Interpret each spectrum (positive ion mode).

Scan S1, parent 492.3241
<251.0465, 43> C12H12O4P+
<252.0500, 7>
<307.1092, 61> C16H20O4P+
<308.1123, 12>
<363.1716, 100> C20H28O4P+
<364.1751, 26>
<365.1768, 2>
<419.2343, 40> C24H36O4P+
<420.2373, 13>
<475.2968, 15> C28H44O4P+
<476.3000, 7>
ID: [M+NH4]+ of C28H43O4P; best candidate, uncertain: bis(2,4-ditert-butylphenyl) hydrogen phosphate, CC(C)(C)c1ccc(OP(=O)(O)Oc2ccc(C(C)(C)C)cc2C(C)(C)C)c(C(C)(C)C)c1. RT = 6.4 min.
Chance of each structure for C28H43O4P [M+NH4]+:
64% bis(2,4-ditert-butylphenyl) hydrogen phosphate, CC(C)(C)c1ccc(OP(=O)(O)Oc2ccc(C(C)(C)C)cc2C(C)(C)C)c(C(C)(C)C)c1
4% bis(2,6-ditert-butylphenyl) hydrogen phosphate, CC(C)(C)c1cccc(C(C)(C)C)c1OP(=O)(O)Oc1c(C(C)(C)C)cccc1C(C)(C)C
3% bis(3,5-ditert-butylphenyl) hydrogen phosphate, CC(C)(C)c1cc(OP(=O)(O)Oc2cc(C(C)(C)C)cc(C(C)(C)C)c2)cc(C(C)(C)C)c1
29% not listed

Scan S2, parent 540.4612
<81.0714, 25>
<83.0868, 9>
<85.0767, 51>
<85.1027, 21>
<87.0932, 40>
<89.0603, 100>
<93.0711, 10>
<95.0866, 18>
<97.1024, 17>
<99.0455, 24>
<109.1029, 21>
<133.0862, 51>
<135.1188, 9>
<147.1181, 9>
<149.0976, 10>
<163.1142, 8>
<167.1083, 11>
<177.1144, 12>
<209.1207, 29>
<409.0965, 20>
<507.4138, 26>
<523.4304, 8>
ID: Best ion formula, uncertain: C32H62NO5+. RT = 6.4 min

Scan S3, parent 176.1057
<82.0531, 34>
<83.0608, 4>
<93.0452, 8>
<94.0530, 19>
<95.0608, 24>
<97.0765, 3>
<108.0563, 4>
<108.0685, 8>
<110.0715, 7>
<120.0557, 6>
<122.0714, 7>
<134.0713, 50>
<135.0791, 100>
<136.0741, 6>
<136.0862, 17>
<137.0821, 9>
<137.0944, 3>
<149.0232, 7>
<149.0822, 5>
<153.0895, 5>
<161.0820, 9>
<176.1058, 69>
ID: Small ions: 134.0713 C7H8N3+, 122.0714 C6H8N3+, 120.0557 C6H6N3+, 110.0715 C5H8N3+. RT = 6.3 min

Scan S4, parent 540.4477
<81.0712, 6>
<83.0867, 4>
<85.0771, 3>
<85.1026, 19>
<87.0446, 13> C4H7O2+
<87.0930, 4>
<89.0603, 100>
<90.0645, 5>
<95.0870, 6>
<97.0658, 3>
<97.1019, 8> C7H13+
<109.1025, 3>
<111.0818, 5>
<117.0926, 6>
<119.0869, 4>
<133.0860, 58>
<134.0907, 3>
<177.1122, 16>
<285.2831, 6>
<327.2074, 8>
<523.4211, 15> C28H59O8+
<524.4359, 6>
ID: Best ion formula, uncertain: C28H62NO8+. This scan alone may not settle the call. RT = 6.1 min.
Chance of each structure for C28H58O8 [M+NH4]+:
24% CCCCCCCCCCCCCCOCCOCCOCCOCCOCCOCCOCCO
76% not listed

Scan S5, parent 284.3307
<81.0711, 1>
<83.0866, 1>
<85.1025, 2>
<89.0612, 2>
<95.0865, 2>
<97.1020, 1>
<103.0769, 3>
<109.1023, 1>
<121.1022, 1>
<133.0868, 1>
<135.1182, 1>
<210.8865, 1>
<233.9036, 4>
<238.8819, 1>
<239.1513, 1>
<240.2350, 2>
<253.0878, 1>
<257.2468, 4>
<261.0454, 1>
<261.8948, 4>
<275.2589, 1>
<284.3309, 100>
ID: Best ion formula, uncertain: C19H42N+. RT = 6.4 min

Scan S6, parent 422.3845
<81.0714, 8>
<85.1026, 20>
<87.0446, 19> C4H7O2+
<89.0602, 100>
<90.0642, 7>
<95.0869, 9>
<97.1024, 4>
<107.0718, 7>
<107.0868, 3>
<109.1024, 5>
<121.1027, 7>
<133.0860, 47>
<134.0904, 6>
<151.0983, 7>
<162.9804, 4>
<175.0981, 4>
<177.1144, 11>
<180.9923, 30>
<195.1227, 37> C8H19O5+
<337.1851, 4>
<405.3656, 25>
<406.3599, 12>
ID: Likely formula C23H48O5 ([M+NH4]+, ion C23H52NO5+). This scan alone may not settle the call. RT = 6.3 min.
Chance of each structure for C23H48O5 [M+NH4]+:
39% 2-[2-[2-(2-pentadecoxyethoxy)ethoxy]ethoxy]ethanol, CCCCCCCCCCCCCCCOCCOCCOCCOCCO
61% not listed

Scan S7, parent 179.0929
<95.0608, 24> C5H7N2+
<96.0559, 8> C4H6N3+
<97.0764, 11> C5H9N2+
<109.0765, 5> C6H9N2+
<110.0716, 17> C5H8N3+
<111.0917, 8> C6H11N2+
<111.9686, 9>
<112.0874, 11> C5H10N3+
<116.9721, 16>
<120.0558, 8> C6H6N3+
<122.0714, 9> C6H8N3+
<129.9791, 5>
<136.0869, 17> C7H10N3+
<137.0821, 100> C6H9N4+
<138.0862, 7>
<138.1023, 17>
<139.0614, 9> C5H7N4O+
<139.0977, 10>
<139.9880, 6>
<161.0821, 6> C8H9N4+
<162.1025, 7>
<179.0927, 23> C8H11N4O+ precursor
ID: Likely formula C8H10N4O ([M+H]+, ion C8H11N4O+). RT = 6.2 min

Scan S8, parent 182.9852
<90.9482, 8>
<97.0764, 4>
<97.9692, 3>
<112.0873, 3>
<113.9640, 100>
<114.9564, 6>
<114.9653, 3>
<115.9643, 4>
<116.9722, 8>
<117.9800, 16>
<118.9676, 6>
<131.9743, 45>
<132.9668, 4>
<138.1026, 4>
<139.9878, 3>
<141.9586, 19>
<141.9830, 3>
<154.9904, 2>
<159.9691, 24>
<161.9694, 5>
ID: Likely inorganic or metal-containing ion. RT = 6.1 min

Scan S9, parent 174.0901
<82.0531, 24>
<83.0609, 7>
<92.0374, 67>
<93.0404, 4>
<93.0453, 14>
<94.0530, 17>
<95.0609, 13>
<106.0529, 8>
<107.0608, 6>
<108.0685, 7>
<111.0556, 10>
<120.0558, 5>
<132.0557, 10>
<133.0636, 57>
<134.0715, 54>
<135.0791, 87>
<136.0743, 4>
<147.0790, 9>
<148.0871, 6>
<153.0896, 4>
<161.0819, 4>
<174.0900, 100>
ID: Small ions: 134.0715 C7H8N3+, 132.0557 C7H6N3+, 120.0558 C6H6N3+, 107.0608 C6H7N2+. RT = 6.4 min

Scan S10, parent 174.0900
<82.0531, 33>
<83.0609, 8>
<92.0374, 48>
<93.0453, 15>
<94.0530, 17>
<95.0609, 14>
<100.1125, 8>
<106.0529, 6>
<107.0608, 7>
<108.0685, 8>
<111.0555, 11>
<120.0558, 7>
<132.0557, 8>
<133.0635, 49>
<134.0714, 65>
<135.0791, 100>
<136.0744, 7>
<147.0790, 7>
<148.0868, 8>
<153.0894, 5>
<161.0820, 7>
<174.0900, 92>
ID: Small ions: 134.0714 C7H8N3+, 132.0557 C7H6N3+, 120.0558 C6H6N3+, 107.0608 C6H7N2+, 95.0609 C5H7N2+. RT = 6.2 min

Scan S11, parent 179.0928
<81.0453, 6> C4H5N2+
<95.0608, 25> C5H7N2+
<96.0559, 8> C4H6N3+
<97.0765, 8> C5H9N2+
<110.0716, 13> C5H8N3+
<111.0920, 5> C6H11N2+
<112.0872, 8> C5H10N3+
<116.9721, 9>
<120.0558, 7> C6H6N3+
<122.0714, 8> C6H8N3+
<136.0869, 14> C7H10N3+
<137.0821, 100> C6H9N4+
<137.1072, 4>
<138.0671, 5> C6H8N3O+
<138.0864, 6>
<138.1024, 14>
<139.0614, 8> C5H7N4O+
<139.0977, 10>
<139.9878, 4>
<161.0820, 6> C8H9N4+
<162.1024, 5>
<179.0928, 21> C8H11N4O+ precursor
ID: Likely formula C8H10N4O ([M+H]+, ion C8H11N4O+). RT = 6.4 min

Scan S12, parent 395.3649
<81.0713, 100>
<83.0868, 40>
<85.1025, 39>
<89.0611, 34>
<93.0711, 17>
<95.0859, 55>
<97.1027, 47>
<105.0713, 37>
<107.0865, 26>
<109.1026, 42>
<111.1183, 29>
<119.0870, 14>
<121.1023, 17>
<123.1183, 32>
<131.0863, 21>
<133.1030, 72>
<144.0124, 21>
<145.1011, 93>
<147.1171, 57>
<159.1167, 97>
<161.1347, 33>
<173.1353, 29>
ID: Small ions: 159.1167 C12H15+, 147.1171 C11H15+, 145.1011 C11H13+, 131.0863 C10H11+, 95.0859 C7H11+. RT = 6.4 min

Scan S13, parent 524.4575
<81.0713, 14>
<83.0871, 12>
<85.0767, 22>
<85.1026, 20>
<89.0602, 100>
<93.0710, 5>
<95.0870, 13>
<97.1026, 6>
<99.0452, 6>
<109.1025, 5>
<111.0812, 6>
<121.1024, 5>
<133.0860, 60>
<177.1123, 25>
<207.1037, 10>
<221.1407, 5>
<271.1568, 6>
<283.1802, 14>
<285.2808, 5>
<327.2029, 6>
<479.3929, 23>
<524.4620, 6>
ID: Small ions: 133.0860 C6H13O3+, 111.0812 C7H11O+, 89.0602 C4H9O2+, 85.0767 C4H9N2+. RT = 6.1 min

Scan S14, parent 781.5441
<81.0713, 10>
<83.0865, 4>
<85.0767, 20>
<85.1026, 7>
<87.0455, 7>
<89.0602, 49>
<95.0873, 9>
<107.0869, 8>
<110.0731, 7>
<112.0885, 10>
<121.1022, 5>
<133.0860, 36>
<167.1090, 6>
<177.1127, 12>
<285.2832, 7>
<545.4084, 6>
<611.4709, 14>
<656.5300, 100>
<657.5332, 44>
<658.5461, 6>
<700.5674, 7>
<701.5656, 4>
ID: Small ions: 133.0860 C6H13O3+, 89.0602 C4H9O2+, 85.0767 C4H9N2+. RT = 6.1 min

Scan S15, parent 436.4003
<83.0870, 3>
<85.1026, 17>
<87.0454, 3>
<89.0602, 100>
<90.0645, 4>
<97.1027, 4>
<107.0720, 6>
<111.1183, 3>
<133.0860, 48>
<151.0983, 5>
<177.1147, 10>
<195.1226, 35> C8H19O5+
<196.1288, 4>
<419.3725, 32> C24H51O5+
<420.3762, 11>
ID: [M+NH4]+ of C24H50O5; probably 2-[2-[2-(2-hexadecoxyethoxy)ethoxy]ethoxy]ethanol, CCCCCCCCCCCCCCCCOCCOCCOCCOCCO or a near isomer. Class: Organooxygen compounds. RT = 6.4 min.
Chance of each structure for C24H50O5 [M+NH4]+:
72% 2-[2-[2-(2-hexadecoxyethoxy)ethoxy]ethoxy]ethanol, CCCCCCCCCCCCCCCCOCCOCCOCCOCCO
28% not listed

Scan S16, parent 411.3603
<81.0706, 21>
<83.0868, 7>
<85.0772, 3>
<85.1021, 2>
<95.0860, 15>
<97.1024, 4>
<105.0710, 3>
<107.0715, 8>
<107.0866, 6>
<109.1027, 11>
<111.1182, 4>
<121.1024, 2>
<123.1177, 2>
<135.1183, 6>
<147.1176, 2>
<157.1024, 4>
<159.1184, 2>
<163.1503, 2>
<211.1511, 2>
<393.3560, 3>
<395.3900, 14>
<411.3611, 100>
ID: Best ion formula, uncertain: C29H47O+. This scan alone may not settle the call. RT = 6.5 min

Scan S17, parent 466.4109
<83.0862, 5> C6H11+
<85.1017, 17> C6H13+
<87.0446, 6> C4H7O2+
<89.0602, 100>
<90.0645, 3>
<95.0860, 4>
<97.1016, 5> C7H13+
<99.0444, 6> C5H7O2+
<105.0715, 3>
<119.0872, 3>
<133.0860, 55>
<147.1186, 3>
<151.0965, 4> C6H15O4+
<175.1120, 5> C12H15O+
<177.1121, 11>
<193.1250, 4>
<195.1255, 3>
<239.1488, 22> C10H23O6+
<299.2989, 4>
<447.3560, 4>
<449.3832, 23> C25H53O6+
<450.3885, 8>
ID: [M+NH4]+ of C25H52O6; a weak lead is CCCCCCCCCCCCCCCOCCOCCOCCOCCOCCO or something close to it. Class: Organooxygen compounds. RT = 6.2 min.
Chance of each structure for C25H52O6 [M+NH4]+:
54% CCCCCCCCCCCCCCCOCCOCCOCCOCCOCCO
46% not listed

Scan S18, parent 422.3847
<83.0863, 5> C6H11+
<85.1018, 15> C6H13+
<87.0445, 6> C4H7O2+
<89.0602, 100>
<90.0637, 5>
<95.0869, 4>
<97.1015, 5> C7H13+
<107.0718, 7>
<109.1026, 3>
<111.1177, 2>
<133.0860, 44>
<151.0967, 5> C6H15O4+
<152.9961, 3>
<177.1121, 9>
<180.9896, 14>
<195.1227, 38> C8H19O5+
<196.1286, 4>
<337.1883, 3>
<405.3569, 26> C23H49O5+
<406.3615, 9>
ID: [M+NH4]+ of C23H48O5; a weak lead is 2-[2-[2-(2-pentadecoxyethoxy)ethoxy]ethoxy]ethanol, CCCCCCCCCCCCCCCOCCOCCOCCOCCO or something close to it. RT = 6.2 min.
Chance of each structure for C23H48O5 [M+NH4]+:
53% 2-[2-[2-(2-pentadecoxyethoxy)ethoxy]ethoxy]ethanol, CCCCCCCCCCCCCCCOCCOCCOCCOCCO
47% not listed

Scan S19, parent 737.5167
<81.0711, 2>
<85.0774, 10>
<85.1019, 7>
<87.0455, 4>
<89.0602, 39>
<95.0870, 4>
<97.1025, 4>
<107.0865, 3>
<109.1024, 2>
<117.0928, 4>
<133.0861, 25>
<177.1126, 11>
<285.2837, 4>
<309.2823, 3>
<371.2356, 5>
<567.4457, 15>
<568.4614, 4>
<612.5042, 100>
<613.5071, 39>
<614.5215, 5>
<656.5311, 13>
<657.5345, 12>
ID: Small ions: 133.0861 C6H13O3+, 89.0602 C4H9O2+, 85.1019 C6H13+. RT = 6.1 min

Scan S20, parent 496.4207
<81.0713, 7>
<83.0870, 5>
<85.0772, 3>
<85.1018, 20> C6H13+
<87.0446, 9> C4H7O2+
<89.0603, 100>
<90.0643, 4>
<93.0714, 2>
<95.0502, 2>
<95.0870, 5>
<97.1028, 7>
<99.0455, 5>
<109.1023, 2>
<111.1185, 5>
<133.0861, 45>
<134.0906, 4>
<177.1124, 15>
<283.1748, 14> C12H27O7+
<285.2832, 5>
<447.3535, 4>
<479.3951, 15> C26H55O7+
<480.4054, 5>
ID: [M+NH4]+ of C26H54O7; a weak lead is 3,6,9,12,15,18-Hexaoxadotriacontan-1-ol, CCCCCCCCCCCCCCOCCOCCOCCOCCOCCOCCO or something close to it. Class: Organooxygen compounds. RT = 6.1 min.
Chance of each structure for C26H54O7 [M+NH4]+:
58% 3,6,9,12,15,18-Hexaoxadotriacontan-1-ol, CCCCCCCCCCCCCCOCCOCCOCCOCCOCCOCCO
42% not listed

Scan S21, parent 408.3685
<81.0713, 8>
<83.0869, 6>
<85.1018, 20> C6H13+
<87.0446, 12> C4H7O2+
<89.0602, 100>
<90.0641, 2>
<93.0710, 4> C7H9+
<95.0871, 7>
<97.1025, 7>
<107.0719, 6>
<107.0868, 5>
<109.1026, 6>
<125.0611, 3>
<133.0860, 40>
<151.0982, 6>
<153.0923, 2>
<157.1032, 3>
<177.1146, 8>
<195.1227, 31> C8H19O5+
<257.0485, 11>
<391.3416, 37> C22H47O5+
<392.3437, 11>
ID: [M+NH4]+ of C22H46O5; a weak lead is 2-[2-[2-(2-tetradecoxyethoxy)ethoxy]ethoxy]ethanol, CCCCCCCCCCCCCCOCCOCCOCCOCCO or something close to it. Class: Organooxygen compounds. RT = 6.1 min.
Chance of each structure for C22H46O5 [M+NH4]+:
68% 2-[2-[2-(2-tetradecoxyethoxy)ethoxy]ethoxy]ethanol, CCCCCCCCCCCCCCOCCOCCOCCOCCO
32% not listed

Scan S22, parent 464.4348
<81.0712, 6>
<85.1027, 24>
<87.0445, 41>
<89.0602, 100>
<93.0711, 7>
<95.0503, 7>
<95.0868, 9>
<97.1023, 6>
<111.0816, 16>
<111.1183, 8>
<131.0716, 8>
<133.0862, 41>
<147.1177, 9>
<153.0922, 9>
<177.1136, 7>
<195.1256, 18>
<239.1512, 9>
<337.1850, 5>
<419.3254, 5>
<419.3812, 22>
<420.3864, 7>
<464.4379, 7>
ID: Small ions: 147.1177 C11H15+, 133.0862 C6H13O3+, 89.0602 C4H9O2+, 87.0445 C4H7O2+. RT = 6.4 min

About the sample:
Listed for the study as a whole: Homo sapiens, environmental samples
Instrument: Orbitrap (Q-Exactive)
Study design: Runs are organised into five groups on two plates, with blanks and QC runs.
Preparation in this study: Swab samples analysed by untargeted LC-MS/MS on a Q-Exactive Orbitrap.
Run details: material: swab
MassIVE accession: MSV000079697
